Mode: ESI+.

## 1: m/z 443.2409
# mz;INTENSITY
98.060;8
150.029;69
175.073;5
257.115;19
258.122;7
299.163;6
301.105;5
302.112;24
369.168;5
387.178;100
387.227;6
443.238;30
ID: Main product ions: 387.178 C20H28NaO6+, 369.168 C20H26NaO5+, 299.163 C17H24NaO3+, 257.115 C14H18NaO3+. Likely formula C24H36O6 ([M+Na]+, ion C24H36NaO6+). Retention time: 6.9 min.

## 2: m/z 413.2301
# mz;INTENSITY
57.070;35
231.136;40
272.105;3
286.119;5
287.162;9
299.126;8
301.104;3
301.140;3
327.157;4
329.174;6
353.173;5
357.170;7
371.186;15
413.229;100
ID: Best ion formula, uncertain: C23H34NaO5+. Retention time: 6.9 min.

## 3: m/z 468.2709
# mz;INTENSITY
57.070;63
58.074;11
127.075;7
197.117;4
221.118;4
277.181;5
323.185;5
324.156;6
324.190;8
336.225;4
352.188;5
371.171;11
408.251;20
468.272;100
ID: Tentative formulas, best first: C23H38N3O7+ 0.19. Losses from the precursor: C2H4O2 to 408.251. By mass alone: 127.075 C7H11O2+, 57.070 C4H9+. Retention time: 6.9 min.

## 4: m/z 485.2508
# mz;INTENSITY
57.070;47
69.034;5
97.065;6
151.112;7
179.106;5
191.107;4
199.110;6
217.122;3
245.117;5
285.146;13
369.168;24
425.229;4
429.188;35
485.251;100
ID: Main product ions: 429.188 C22H30NaO7+, 57.070 C4H9+. Best ion formula, uncertain: C26H38NaO7+. Retention time: 6.9 min.

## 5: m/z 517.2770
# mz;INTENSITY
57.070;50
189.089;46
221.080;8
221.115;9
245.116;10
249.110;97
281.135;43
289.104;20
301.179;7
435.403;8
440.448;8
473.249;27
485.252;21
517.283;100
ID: Losses from the precursor: CH4O to 485.252. By mass alone: 57.070 C4H9+. Retention time: 7.0 min.

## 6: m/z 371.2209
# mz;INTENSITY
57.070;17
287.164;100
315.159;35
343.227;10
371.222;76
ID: Best ion formula, uncertain: C23H31O4+. Retention time: 7.1 min.

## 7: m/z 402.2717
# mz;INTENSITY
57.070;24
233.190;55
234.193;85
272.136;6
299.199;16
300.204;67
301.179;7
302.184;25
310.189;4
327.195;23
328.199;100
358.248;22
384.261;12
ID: The ion is C25H37O4+. What was isolated is the M+1 isotope of that ion. Retention time: 7.1 min.

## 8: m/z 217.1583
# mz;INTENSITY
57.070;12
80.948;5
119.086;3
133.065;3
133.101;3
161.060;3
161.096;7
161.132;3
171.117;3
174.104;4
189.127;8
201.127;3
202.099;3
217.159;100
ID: Best ion formula, uncertain: C15H21O+. Retention time: 7.1 min.

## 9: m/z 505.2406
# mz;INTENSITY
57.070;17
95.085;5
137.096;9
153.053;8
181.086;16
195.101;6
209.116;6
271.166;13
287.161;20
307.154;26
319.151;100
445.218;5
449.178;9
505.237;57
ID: By mass alone: 137.096 C9H13O+, 57.070 C4H9+. Retention time: 7.2 min.

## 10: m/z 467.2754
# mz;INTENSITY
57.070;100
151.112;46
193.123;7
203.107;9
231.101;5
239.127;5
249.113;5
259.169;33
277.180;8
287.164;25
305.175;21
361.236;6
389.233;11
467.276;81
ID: By mass alone: 151.112 C10H15O+, 57.070 C4H9+. Retention time: 7.2 min.

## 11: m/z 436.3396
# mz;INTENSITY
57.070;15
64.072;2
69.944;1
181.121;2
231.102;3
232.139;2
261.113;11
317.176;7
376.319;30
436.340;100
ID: Best ion formula, uncertain: C24H47NNaO4+. Retention time: 7.2 min.

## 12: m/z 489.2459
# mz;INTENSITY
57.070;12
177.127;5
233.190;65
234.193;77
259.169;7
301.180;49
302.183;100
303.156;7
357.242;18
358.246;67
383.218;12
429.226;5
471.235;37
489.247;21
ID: The ion is C25H38NaO8+. Another ion of the same compound would help confirm this. Retention time: 7.2 min.

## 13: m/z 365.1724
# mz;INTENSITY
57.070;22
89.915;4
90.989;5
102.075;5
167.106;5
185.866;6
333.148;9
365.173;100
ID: Best ion formula, uncertain: C21H26NaO4+. Retention time: 7.2 min.

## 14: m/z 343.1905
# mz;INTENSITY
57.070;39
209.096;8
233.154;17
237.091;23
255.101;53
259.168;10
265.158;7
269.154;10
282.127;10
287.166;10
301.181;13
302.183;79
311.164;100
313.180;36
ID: Best ion formula, uncertain: C21H27O4+. Retention time: 7.2 min.

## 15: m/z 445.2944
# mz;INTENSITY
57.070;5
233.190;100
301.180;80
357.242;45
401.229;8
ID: Likely formula C27H40O5 ([M+H]+, ion C27H41O5+). This scan alone may not settle the call. Retention time: 7.2 min.

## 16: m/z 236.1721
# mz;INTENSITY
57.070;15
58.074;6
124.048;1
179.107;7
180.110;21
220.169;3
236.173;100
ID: Losses from the precursor: C4H8 to 180.110. By mass alone: 57.070 C4H9+. Retention time: 7.3 min.

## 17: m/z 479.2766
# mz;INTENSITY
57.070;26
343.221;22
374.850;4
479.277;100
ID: Best ion formula, uncertain: C28H40NaO5+. Another ion of the same compound would help confirm this. Retention time: 7.3 min.

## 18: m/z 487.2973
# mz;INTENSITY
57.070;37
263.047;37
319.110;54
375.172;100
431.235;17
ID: Tentatively CC(C)(C)c1cc2c(c(C(C)(C)C)c1)OP(=O)(O)Oc1c(cc(C(C)(C)C)cc1C(C)(C)C)C2 (C29H43O4P, [M+H]+). Class: Organic phosphoric acids and derivatives. Retention time: 7.3 min.
Chance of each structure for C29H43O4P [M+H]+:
CC(C)(C)c1cc2c(c(C(C)(C)C)c1)OP(=O)(O)Oc1c(cc(C(C)(C)C)cc1C(C)(C)C)C2, p=53%
CC(C)(C)c1ccc2c(C(C)(C)C)c1Cc1c(C(C)(C)C)ccc(c1C(C)(C)C)OP(=O)(O)O2, p=4%
COP1(=O)Oc2c(cc(C(C)(C)C)cc2C(C)(C)C)-c2cc(C(C)(C)C)cc(C(C)(C)C)c2O1, p=4%
CC(C)(C)c1cc2c(c(C(C)(C)C)c1)Cc1c(cc(C(C)(C)C)cc1C(C)(C)C)OP(=O)(O)O2, p=4%
something else, p=35%

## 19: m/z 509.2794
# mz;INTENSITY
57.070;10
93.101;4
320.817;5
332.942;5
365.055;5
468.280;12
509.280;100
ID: [M+Na]+ of C29H43O4P, probably CC(C)(C)c1cc2c(c(C(C)(C)C)c1)OP(=O)(O)Oc1c(cc(C(C)(C)C)cc1C(C)(C)C)C2. Retention time: 7.3 min.
Chance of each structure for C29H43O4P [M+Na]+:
CC(C)(C)c1cc2c(c(C(C)(C)C)c1)OP(=O)(O)Oc1c(cc(C(C)(C)C)cc1C(C)(C)C)C2, p=70%
something else, p=30%

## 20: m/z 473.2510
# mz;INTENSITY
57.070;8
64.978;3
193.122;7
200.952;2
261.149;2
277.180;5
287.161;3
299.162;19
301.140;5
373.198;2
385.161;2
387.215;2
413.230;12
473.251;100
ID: Main product ions: 413.230 C23H34NaO5+, 301.140 C16H22NaO4+, 299.162 C17H24NaO3+, 277.180 C17H25O3+, 193.122 C12H17O2+, 57.070 C4H9+. Likely formula C25H38O7 ([M+Na]+, ion C25H38NaO7+). Retention time: 7.3 min.

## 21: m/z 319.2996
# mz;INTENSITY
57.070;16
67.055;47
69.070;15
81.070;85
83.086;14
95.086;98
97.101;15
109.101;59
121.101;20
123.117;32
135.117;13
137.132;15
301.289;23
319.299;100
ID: Main product ions: 109.101 C8H13+, 95.086 C7H11+, 81.070 C6H9+. Likely formula C22H40O2 ([M+H-H2O]+, ion C22H39O+). Retention time: 7.4 min.

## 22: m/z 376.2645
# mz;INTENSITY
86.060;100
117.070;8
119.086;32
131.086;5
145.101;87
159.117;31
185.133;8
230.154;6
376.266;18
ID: Best ion formula, uncertain: C26H34NO+. Retention time: 7.4 min.

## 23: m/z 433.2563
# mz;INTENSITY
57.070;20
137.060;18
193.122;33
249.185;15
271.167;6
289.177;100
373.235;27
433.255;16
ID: Main product ions: 289.177 C16H26NaO3+, 193.122 C12H17O2+. Best ion formula, uncertain: C23H38NaO6+. Retention time: 7.4 min.

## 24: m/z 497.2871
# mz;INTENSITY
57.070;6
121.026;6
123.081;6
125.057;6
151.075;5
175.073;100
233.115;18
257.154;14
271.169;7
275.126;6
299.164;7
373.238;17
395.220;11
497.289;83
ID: By mass alone: 151.075 C9H11O2+, 123.081 C8H11O+, 57.070 C4H9+. Retention time: 7.4 min.

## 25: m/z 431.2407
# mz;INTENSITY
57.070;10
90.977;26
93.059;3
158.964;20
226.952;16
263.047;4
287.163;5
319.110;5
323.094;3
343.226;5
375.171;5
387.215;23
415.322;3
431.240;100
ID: The ion is C23H36NaO6+. Another ion of the same compound would help confirm this. Retention time: 7.4 min.

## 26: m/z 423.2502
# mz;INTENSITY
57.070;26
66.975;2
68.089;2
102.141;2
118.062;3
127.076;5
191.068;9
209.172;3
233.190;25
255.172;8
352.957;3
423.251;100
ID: Likely formula C20H39O7P ([M+H]+, ion C20H40O7P+). This scan alone may not settle the call. Retention time: 7.5 min.
Chance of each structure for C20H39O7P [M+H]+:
dibutyl 2-dibutoxyphosphorylbutanedioate, CCCCOC(=O)CC(C(=O)OCCCC)P(=O)(OCCCC)OCCCC, p=27%
(1,4-dioctoxy-1,4-dioxobutan-2-yl)phosphonic acid, CCCCCCCCOC(=O)CC(C(=O)OCCCCCCCC)P(=O)(O)O, p=8%
something else, p=65%

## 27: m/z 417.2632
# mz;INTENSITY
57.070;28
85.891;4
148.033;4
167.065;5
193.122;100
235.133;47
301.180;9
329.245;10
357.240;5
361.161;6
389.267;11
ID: Best ion formula, uncertain: C25H37O5+. Retention time: 7.5 min.

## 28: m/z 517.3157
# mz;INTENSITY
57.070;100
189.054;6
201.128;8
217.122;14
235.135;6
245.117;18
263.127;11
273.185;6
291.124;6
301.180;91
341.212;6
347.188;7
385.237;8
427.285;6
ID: By mass alone: 57.070 C4H9+. Retention time: 7.5 min.

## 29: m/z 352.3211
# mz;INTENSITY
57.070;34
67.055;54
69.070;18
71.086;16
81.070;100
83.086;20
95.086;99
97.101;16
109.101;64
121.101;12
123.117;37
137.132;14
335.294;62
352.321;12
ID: A weak lead: FA 22:3, C22H38O2, [M+NH4]+. Retention time: 7.6 min.

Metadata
Source given for the study: environmental samples
Acquired on: Q Exactive
Study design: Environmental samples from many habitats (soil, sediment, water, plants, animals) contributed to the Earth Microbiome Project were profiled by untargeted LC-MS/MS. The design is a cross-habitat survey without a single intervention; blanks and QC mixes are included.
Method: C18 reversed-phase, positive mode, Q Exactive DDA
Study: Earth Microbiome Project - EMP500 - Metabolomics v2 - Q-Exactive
